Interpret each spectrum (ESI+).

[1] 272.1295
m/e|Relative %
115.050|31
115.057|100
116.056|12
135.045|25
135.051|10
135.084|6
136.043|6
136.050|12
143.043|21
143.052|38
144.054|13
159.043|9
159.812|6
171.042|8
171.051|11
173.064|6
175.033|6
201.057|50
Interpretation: Ion formula C16H18NO3+; adduct and structure open. This scan alone may not settle the call. Some main peaks are unassigned, so the spectrum may be mixed. Retention 463 s.

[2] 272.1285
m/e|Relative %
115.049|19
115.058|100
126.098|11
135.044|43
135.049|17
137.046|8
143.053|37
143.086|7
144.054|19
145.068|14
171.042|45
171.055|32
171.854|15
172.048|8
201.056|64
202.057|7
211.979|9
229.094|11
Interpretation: Fragments: 201.056 C12H9O3+, 143.086 C11H11+, 135.044 C8H7O2+. Ion formula C16H18NO3+; adduct and structure open. Some main peaks are unassigned, so the spectrum may be mixed. Retention 464 s.

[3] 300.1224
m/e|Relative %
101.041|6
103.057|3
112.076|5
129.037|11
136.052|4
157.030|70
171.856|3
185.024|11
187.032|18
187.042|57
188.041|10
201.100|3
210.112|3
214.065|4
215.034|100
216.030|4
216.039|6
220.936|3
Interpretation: Main product ions: 215.034 C12H7O4+, 112.076 C6H10NO+, 101.041 C8H5+. C17H18NO4+; most likely C17H17NO4 as [M+H]+. No structure assigned. Confidence 0.71. Retention 465 s.
Structure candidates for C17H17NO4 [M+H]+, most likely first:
  O=C(C=Cc1cc2cc3c(cc2o1)OCO3)N1CCCCC1, p=0.21
  other, p=0.79

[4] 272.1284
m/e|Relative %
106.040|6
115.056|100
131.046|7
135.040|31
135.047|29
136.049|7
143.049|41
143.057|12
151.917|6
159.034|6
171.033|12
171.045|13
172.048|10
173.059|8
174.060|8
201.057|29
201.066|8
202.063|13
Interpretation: Fragments: 201.057 C12H9O3+, 171.045 C11H7O2+, 143.049 C10H7O+, 115.056 C9H7+. Tentatively Piperyline, O=C(C=CC=Cc1ccc2c(c1)OCO2)N1CCCC1 (C16H17NO3, [M+H]+). Likely class: Benzodioxoles. Confidence 0.61. Retention 466 s.
Structure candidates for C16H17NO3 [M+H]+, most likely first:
  Piperyline, O=C(C=CC=Cc1ccc2c(c1)OCO2)N1CCCC1, p=0.61
  other, p=0.39

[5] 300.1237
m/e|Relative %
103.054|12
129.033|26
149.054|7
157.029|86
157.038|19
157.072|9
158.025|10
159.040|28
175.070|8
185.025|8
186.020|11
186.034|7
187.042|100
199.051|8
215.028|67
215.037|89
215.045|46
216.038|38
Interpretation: C17H18NO4+; most likely C17H17NO4 as [M+H]+. No structure assigned. Retention 467 s.

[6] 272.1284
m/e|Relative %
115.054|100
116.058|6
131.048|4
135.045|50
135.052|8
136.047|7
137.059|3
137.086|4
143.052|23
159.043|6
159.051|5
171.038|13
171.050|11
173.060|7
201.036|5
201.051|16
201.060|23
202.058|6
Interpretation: Ion formula C16H18NO3+; adduct and structure open. Likely class: Benzodioxoles. This scan alone may not settle the call. Confidence 0.98. Retention 467 s.

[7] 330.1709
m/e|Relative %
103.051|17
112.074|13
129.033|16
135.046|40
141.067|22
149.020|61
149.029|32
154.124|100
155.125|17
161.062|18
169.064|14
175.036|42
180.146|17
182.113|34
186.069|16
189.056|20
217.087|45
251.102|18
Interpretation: Fragment formulas: 217.087 C13H13O3+, 154.124 C9H16NO+. Tentative composition C19H24NO4+. Retention 467 s.

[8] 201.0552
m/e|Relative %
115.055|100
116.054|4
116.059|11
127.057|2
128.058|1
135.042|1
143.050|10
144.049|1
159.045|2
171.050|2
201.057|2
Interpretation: Ion formula C12H9O3+; adduct and structure open. Likely class: Benzodioxoles. Confidence 1.00. Retention 471 s.
Structure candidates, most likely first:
  Piperic Acid, O=C(O)C=CC=Cc1ccc2c(c1)OCO2 as [M+H-H2O]+, p=0.30
  4-(1,3-benzodioxol-5-ylmethylidene)cyclobut-2-en-1-one, O=C1C=CC1=Cc1ccc2c(c1)OCO2 as [M+H]+, p=0.03
  other, p=0.67

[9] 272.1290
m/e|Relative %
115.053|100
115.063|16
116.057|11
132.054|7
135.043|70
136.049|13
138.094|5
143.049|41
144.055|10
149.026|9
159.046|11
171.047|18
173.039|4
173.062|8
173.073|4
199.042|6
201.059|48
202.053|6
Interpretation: Peaks explained: 159.046 C10H7O2+, 143.049 C10H7O+, 135.043 C8H7O2+. [M+H]+ of C16H17NO3, probably Piperyline, O=C(C=CC=Cc1ccc2c(c1)OCO2)N1CCCC1. Retention 472 s.

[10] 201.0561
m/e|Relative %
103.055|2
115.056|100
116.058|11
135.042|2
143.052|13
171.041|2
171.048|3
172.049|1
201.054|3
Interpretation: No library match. Candidate ion formulas, none certain: C12H9O3+, score 0.32. Losses from the precursor: C3H2O3 to 115.056. By mass alone: 115.056 C9H7+. Retention 476 s.

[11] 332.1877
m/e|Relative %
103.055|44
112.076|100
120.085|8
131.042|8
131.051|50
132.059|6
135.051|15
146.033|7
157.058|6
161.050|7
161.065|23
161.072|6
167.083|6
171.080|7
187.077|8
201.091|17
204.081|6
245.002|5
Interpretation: Tentative composition C19H26NO4+. Confidence 0.84. Retention 482 s.

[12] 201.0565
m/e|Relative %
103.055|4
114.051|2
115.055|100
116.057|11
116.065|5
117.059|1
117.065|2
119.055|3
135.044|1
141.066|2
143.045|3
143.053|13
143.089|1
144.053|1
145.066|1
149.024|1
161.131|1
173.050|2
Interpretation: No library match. Candidate ion formulas, none certain: C12H9O3+, score 0.11. By mass alone: 115.055 C9H7+. Retention 482 s.

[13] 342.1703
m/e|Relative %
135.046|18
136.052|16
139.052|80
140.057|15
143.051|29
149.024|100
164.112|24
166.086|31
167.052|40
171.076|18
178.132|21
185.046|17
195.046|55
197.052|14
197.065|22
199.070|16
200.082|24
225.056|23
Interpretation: Ion formula C20H24NO4+; adduct and structure open. This scan alone may not settle the call. Retention 483 s.

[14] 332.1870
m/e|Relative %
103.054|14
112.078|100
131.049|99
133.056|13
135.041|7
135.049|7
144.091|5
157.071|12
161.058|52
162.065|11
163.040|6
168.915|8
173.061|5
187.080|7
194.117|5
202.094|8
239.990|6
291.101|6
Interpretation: Ion formula C19H26NO4+; adduct and structure open. Some main peaks are unassigned, so the spectrum may be mixed. Retention 483 s.

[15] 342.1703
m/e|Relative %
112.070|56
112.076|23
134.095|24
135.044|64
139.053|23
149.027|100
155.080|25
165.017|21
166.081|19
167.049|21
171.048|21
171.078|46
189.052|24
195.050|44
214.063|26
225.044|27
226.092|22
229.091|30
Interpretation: Ion formula C20H24NO4+; adduct and structure open. This scan alone may not settle the call. Some main peaks are unassigned, so the spectrum may be mixed. Retention 484 s.

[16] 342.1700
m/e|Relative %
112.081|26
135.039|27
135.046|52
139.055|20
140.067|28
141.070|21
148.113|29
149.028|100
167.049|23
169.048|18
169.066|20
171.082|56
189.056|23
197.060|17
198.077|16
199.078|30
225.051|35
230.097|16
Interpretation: Tentative composition C20H24NO4+. Confidence 0.87. Retention 484 s.

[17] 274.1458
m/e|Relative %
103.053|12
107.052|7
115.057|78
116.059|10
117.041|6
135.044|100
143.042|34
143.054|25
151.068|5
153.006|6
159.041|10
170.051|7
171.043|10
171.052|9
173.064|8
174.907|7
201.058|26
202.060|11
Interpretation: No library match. Candidate ion formulas, none certain: C13H24NO3S+, score 0.12. Retention 484 s.

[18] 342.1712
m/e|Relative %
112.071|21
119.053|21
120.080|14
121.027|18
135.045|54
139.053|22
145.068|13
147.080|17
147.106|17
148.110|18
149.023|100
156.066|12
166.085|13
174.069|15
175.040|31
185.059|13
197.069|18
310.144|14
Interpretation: Ion formula C20H24NO4+; adduct and structure open. Retention 485 s.

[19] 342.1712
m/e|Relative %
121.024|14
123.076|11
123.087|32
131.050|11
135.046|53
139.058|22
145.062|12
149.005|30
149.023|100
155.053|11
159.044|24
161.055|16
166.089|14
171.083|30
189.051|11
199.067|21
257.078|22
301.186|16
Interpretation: Peaks explained: 171.083 C12H11O+, 166.089 C9H12NO2+, 159.044 C10H7O2+, 135.046 C8H7O2+. Ion formula C20H24NO4+; adduct and structure open. Retention 486 s.

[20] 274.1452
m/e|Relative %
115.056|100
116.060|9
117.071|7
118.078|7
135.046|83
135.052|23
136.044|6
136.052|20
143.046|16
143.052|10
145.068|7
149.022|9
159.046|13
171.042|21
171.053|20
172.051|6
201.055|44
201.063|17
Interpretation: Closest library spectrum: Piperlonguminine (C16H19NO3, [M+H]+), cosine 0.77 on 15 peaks; too weak to name it. No confident formula. By mass alone: 117.071 C9H9+. Retention 487 s.

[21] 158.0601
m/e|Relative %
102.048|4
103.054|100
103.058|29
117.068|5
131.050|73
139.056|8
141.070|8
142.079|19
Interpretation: Tentative composition C10H8NO+. Confidence 0.86. Retention 487 s.

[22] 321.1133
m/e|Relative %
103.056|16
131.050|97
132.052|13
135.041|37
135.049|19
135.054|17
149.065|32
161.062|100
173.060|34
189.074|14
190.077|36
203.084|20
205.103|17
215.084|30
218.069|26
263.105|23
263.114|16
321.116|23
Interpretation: The ion at 161.062 would be the monomer if this is a proton-bound dimer. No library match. No confident formula. Losses from the precursor: C5H8O4 to 189.074. Retention 488 s.

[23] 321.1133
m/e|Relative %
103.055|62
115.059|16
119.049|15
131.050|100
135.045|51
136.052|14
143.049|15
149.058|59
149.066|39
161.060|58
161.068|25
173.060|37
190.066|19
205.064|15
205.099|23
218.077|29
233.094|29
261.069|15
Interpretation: The ion at 161.060 would be the monomer if this is a proton-bound dimer. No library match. No confident formula. By mass alone: 103.055 C8H7+. Retention 488 s.

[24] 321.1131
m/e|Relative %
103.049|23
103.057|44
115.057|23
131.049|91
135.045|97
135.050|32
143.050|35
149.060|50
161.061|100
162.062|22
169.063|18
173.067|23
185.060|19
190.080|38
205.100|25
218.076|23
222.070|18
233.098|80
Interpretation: Main product ions: 233.098 C17H13O+, 161.061 C10H9O2+, 149.060 C9H9O2+, 143.050 C10H7O+, 135.045 C8H7O2+, 131.049 C9H7O+. Tentative composition C20H17O4+. Confidence 0.60. Retention 490 s.

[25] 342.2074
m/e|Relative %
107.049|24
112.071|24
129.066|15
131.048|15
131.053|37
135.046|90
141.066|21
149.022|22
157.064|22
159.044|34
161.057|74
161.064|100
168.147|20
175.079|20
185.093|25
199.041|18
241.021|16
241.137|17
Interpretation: Main product ions: 159.044 C10H7O2+, 135.046 C8H7O2+. Tentative composition C21H28NO3+. Some main peaks are unassigned, so the spectrum may be mixed. Retention 491 s.

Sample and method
Sample origin: Piper nigrum
Mass spectrometer: Xevo G2 Q-Tof
Preparation in this study: Dried plants extracted with methanol by sonication 3 h; 2 mg/mL in MeOH. Acquity UPLC BEH C18, water/MeCN 0.1% formic acid gradient, Xevo G2 Q-TOF, ESI, DDA.
Method: positive ion mode, C18, Xevo G2 Q-TOF
Extract: methanol
Material: plant fruit
Title: LC-MS/MS data from 337 Medicinal Plants listed in Korean Pharmacopeia
MassIVE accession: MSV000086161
